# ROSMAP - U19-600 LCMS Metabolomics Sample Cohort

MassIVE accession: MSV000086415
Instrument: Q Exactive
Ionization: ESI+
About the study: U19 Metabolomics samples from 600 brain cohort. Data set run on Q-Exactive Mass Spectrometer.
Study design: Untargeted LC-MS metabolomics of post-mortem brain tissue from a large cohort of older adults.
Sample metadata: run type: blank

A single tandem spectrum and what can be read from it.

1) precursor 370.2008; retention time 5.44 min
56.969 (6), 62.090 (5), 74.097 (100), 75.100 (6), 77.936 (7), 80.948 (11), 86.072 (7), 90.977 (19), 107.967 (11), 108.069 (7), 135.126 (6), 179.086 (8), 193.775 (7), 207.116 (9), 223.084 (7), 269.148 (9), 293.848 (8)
Best ion formula, uncertain: C22H28NO4+. Another ion of the same compound would help confirm this. (p = 0.76).
Peak formulas, by exact mass: 74.097: C4H12N+ | 179.086: C14H11+ | 207.116: C16H15+
